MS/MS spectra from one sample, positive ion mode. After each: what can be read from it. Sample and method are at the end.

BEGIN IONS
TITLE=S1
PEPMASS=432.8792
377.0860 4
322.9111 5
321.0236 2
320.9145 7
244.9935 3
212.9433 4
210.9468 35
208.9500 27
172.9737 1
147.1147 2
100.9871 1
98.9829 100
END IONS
Reads as inorganic or metal-containing ion. RT = 12.3 min

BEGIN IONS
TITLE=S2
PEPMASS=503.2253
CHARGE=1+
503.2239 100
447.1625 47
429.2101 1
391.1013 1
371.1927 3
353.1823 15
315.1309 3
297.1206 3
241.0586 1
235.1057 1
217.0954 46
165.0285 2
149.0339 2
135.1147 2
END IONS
Mass differences fit C4H8 to 447.1625. Low-mass fragments fit 165.0285 C7H5N2O3+. RT = 12.8 min

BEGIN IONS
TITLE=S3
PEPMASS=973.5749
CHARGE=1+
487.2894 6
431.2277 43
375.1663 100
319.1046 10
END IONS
Best ion formula, uncertain: C54H82N2NaO12+. This scan alone may not settle the call. RT = 13.5 min.
Peak assignments: m/z 319.1046 C17H16N2NaO3+ | m/z 431.2277 C21H35O9+

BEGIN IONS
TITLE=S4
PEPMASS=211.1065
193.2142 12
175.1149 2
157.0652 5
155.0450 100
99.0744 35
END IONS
Mass differences fit C4H8 to 155.0450. Low-mass fragments fit 155.0450 C6H7N2O3+. RT = 14.3 min

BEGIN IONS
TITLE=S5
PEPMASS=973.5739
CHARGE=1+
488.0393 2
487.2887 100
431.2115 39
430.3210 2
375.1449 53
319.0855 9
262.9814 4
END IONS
Best ion formula, uncertain: C54H82N2NaO12+. RT = 14.5 min

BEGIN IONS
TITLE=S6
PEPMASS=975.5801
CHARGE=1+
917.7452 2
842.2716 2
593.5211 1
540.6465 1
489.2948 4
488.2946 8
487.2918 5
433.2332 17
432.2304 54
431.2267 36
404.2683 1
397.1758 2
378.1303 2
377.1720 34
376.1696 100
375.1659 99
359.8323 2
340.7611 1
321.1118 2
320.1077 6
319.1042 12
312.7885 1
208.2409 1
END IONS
Best ion formula, uncertain: C54H82N2NaO12+. What was isolated is the M+2 isotope of that ion. RT = 14.5 min

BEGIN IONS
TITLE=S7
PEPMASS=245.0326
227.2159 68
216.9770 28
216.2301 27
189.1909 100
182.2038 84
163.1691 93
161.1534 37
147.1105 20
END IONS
Likely calcium adduct ion: CaC8H13O6+. This scan alone may not settle the call. RT = 14.6 min

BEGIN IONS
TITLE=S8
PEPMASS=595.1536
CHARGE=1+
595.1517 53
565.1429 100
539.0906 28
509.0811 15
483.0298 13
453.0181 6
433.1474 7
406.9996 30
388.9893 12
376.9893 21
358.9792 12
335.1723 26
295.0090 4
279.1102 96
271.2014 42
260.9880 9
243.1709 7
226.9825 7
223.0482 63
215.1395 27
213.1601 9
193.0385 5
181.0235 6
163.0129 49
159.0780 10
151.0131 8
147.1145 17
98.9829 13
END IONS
Mass differences fit CH2O to 565.1429, C4H8 to 539.0906. RT = 15.0 min

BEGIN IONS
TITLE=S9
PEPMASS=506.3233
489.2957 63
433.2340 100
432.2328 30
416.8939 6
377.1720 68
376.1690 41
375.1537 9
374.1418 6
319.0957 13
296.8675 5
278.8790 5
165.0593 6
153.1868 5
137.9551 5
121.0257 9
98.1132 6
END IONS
Mass differences fit NH3 to 489.2957. Candidate ion formulas, none certain: C27H44N3O6+, score 0.53; C30H45NNaO4+, score 0.08. Under C27H44N3O6+: main product ions: 489.2957 C27H41N2O6+, 433.2340 C23H33N2O6+, 377.1720 C19H25N2O6+. RT = 15.2 min

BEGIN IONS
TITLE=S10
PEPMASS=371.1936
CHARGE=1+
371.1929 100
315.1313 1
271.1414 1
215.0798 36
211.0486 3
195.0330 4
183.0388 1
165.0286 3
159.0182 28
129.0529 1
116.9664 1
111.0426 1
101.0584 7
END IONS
Reads as metal adduct ion. RT = 15.7 min

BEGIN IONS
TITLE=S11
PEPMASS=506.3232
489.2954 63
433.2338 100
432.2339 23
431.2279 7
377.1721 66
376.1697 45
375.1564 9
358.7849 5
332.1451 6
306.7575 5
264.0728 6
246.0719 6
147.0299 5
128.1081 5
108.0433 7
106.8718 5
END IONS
Mass differences fit NH3 to 489.2954. Candidate ion formulas, none certain: C27H44N3O6+, score 0.68. Under C27H44N3O6+: main product ions: 489.2954 C27H41N2O6+, 433.2338 C23H33N2O6+, 377.1721 C19H25N2O6+, 246.0719 C8H12N3O6+. RT = 16.3 min

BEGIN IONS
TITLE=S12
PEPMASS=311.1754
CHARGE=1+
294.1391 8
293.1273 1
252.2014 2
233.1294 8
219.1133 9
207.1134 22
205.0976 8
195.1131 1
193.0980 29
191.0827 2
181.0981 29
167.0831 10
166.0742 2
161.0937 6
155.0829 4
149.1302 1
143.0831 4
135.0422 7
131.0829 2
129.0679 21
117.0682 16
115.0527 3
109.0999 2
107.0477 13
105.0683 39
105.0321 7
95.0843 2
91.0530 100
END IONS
Best ion formula, uncertain: C19H23N2O2+. This scan alone may not settle the call. RT = 16.5 min

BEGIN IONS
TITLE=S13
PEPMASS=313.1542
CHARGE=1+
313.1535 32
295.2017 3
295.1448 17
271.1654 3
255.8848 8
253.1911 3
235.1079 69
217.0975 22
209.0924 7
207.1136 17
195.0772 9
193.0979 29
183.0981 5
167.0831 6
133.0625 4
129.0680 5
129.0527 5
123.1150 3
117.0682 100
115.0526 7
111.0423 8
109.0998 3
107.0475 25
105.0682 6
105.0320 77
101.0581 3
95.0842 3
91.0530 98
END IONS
Mass differences fit H2O to 295.1448, C6H6 to 235.1079. RT = 17.0 min

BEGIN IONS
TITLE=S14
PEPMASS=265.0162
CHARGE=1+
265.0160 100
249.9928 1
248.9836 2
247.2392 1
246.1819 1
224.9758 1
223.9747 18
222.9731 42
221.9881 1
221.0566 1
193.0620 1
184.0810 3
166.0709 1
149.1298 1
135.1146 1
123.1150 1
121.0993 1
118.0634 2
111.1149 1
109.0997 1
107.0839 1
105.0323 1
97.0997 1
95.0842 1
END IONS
Reads as inorganic or metal-containing ion. RT = 17.2 min

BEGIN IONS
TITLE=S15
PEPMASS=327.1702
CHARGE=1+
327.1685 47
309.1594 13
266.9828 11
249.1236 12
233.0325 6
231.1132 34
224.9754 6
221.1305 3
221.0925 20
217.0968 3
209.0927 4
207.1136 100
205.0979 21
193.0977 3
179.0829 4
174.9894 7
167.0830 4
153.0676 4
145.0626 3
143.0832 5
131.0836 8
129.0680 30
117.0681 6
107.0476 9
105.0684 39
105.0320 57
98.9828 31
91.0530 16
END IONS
Best ion formula, uncertain: C19H23N2O3+. This scan alone may not settle the call. RT = 17.3 min.
Peak assignments: m/z 205.0979 C11H13N2O2+ | m/z 207.1136 C11H15N2O2+ | m/z 221.0925 C11H13N2O3+ | m/z 231.1132 C13H15N2O2+ (loss of C6H8O) | m/z 249.1236 C13H17N2O3+ (loss of C6H6) | m/z 309.1594 C19H21N2O2+ (loss of H2O) | m/z 327.1685 C19H23N2O3+ (precursor)

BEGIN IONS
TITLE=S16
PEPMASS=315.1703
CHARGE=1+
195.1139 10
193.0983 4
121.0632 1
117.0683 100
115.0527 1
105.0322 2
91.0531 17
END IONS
Candidate ion formulas, none certain: C14H29NaO4P+, score 0.09. RT = 17.3 min

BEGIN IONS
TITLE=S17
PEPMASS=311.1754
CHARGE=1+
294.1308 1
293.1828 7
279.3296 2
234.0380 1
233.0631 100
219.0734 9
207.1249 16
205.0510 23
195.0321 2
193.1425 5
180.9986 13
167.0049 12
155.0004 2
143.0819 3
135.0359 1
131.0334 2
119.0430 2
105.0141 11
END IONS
Best ion formula, uncertain: C19H23N2O2+. Some main peaks are unassigned, so the spectrum may be mixed. RT = 18.2 min

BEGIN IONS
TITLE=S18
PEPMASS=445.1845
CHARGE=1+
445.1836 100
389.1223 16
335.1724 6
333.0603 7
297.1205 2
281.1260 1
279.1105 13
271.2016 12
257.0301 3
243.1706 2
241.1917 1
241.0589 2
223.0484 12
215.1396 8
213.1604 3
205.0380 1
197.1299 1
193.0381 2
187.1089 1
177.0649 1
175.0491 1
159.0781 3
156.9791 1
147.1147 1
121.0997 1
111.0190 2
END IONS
Mass differences fit C4H8 to 389.1223. Low-mass fragments fit 111.0190 C4H3N2O2+. RT = 18.5 min

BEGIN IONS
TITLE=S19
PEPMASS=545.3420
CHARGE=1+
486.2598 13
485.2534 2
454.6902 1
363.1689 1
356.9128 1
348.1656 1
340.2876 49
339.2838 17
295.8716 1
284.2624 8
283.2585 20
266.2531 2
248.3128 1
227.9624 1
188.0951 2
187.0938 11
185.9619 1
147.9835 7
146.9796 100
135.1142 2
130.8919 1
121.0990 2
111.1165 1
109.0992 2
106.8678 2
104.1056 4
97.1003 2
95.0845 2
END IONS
Best ion formula, uncertain: C26H52NNaO7P+. What was isolated is the M+1 isotope of that ion. RT = 19.4 min

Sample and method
Sample origin: Homo sapiens
MS platform: LTQ Orbitrap Velos
Study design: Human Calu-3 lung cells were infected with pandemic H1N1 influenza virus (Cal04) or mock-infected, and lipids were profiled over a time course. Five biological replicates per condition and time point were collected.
Time: 48 h
Extract: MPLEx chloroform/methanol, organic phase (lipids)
Treatment: pandemic H1N1 influenza virus (Cal04)
Method: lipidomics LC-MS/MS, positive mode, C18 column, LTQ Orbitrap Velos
Strain: Calu-3
Material: cultured lung cells, lipid extract
Data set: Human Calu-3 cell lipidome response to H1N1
Tags: omics, lipidomics, H7N9
